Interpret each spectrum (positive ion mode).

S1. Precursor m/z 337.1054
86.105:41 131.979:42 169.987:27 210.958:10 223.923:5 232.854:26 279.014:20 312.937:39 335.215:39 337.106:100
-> Ion formula probably C18H18NaO5+. This ion alone may not settle the call. Some main peaks are unassigned, so the spectrum may be mixed. Retention time: 0.8 min.

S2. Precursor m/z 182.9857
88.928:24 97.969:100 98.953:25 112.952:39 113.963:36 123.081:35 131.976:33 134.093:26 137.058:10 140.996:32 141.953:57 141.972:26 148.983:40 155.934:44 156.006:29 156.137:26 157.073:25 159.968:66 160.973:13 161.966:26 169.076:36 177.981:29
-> Reads as inorganic or metal-containing ion. A better scan would help confirm this. Estimated probability 0.78. Retention time: 0.9 min.

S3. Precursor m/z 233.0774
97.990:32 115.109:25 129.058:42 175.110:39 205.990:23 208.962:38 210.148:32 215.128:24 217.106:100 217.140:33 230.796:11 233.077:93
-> Ion formula probably C11H14NaO4+. This ion alone may not settle the call. Some main peaks are unassigned, so the spectrum may be mixed. Retention time: 0.9 min.

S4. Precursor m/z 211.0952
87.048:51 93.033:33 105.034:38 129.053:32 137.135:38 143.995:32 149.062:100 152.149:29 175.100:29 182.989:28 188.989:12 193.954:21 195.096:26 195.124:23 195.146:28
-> Ion formula probably C11H15O4+. A better scan would help confirm this. Some main peaks are unassigned, so the spectrum may be mixed. Retention time: 1.0 min.

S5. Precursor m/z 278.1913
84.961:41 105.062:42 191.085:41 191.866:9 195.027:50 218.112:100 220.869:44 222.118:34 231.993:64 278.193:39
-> Ion formula probably C20H24N+. A better scan would help confirm this. Some main peaks are unassigned, so the spectrum may be mixed. Retention time: 1.2 min.

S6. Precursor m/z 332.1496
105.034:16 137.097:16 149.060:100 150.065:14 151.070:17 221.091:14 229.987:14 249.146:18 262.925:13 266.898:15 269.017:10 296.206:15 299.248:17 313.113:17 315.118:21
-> Ion formula probably C18H22NO5+. Retention time: 1.2 min.

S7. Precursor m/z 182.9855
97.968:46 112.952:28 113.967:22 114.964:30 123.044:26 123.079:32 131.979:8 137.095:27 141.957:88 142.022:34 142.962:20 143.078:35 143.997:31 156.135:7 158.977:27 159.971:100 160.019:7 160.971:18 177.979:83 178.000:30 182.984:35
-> Reads as inorganic or metal-containing ion. A better scan would help confirm this. Estimated probability 0.76. Retention time: 1.4 min.

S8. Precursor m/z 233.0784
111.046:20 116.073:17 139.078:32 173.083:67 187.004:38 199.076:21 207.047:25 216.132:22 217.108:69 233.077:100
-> Ion formula probably C11H14NaO4+. This ion alone may not settle the call. Some main peaks are unassigned, so the spectrum may be mixed. Retention time: 1.5 min.

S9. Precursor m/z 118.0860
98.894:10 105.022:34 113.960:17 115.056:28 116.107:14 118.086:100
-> Ion formula probably C5H12NO2+. Retention time: 1.5 min.

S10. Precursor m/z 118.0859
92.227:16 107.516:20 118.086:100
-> Ion formula probably C5H12NO2+. A better scan would help confirm this. Retention time: 1.6 min.

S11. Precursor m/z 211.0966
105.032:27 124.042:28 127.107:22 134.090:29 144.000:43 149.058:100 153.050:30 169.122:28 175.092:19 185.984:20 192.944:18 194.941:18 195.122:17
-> Likely formula C11H14O4 ([M+H]+, ion C11H15O4+). Some main peaks are unassigned, so the spectrum may be mixed. Retention time: 1.6 min.

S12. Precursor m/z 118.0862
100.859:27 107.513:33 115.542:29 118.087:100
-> Ion formula probably C5H12NO2+. A better scan would help confirm this. Retention time: 1.7 min.

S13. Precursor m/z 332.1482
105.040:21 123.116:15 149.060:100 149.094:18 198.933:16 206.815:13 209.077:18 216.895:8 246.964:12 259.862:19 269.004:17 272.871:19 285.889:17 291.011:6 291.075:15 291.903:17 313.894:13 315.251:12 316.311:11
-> Composition C18H22NO5+; not identified further. A better scan would help confirm this. Some main peaks are unassigned, so the spectrum may be mixed. Retention time: 1.9 min.

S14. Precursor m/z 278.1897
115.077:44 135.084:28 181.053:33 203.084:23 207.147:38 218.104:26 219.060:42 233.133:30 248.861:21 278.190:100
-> Ion formula probably C20H24N+. Some main peaks are unassigned, so the spectrum may be mixed. Retention time: 2.0 min.

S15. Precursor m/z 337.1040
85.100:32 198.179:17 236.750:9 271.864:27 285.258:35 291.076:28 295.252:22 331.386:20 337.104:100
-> Ion formula probably C18H18NaO5+. This ion alone may not settle the call. Retention time: 2.1 min.

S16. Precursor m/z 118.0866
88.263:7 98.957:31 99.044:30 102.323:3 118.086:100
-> Ion formula probably C5H12NO2+. Retention time: 2.1 min.

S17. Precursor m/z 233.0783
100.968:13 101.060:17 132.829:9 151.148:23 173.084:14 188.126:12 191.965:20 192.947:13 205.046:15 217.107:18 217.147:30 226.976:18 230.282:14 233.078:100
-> Ion formula probably C11H14NaO4+. This ion alone may not settle the call. Some main peaks are unassigned, so the spectrum may be mixed. Retention time: 2.2 min.

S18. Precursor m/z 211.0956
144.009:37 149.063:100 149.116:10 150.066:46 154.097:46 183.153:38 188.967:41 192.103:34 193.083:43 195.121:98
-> Ion formula probably C11H15O4+. A better scan would help confirm this. Some main peaks are unassigned, so the spectrum may be mixed. Retention time: 2.2 min.

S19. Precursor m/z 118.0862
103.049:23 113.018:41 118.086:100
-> Ion formula probably C5H12NO2+. A better scan would help confirm this. Retention time: 2.2 min.

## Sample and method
Organism listed for the study: Homo sapiens
MS platform: maXis
Preparation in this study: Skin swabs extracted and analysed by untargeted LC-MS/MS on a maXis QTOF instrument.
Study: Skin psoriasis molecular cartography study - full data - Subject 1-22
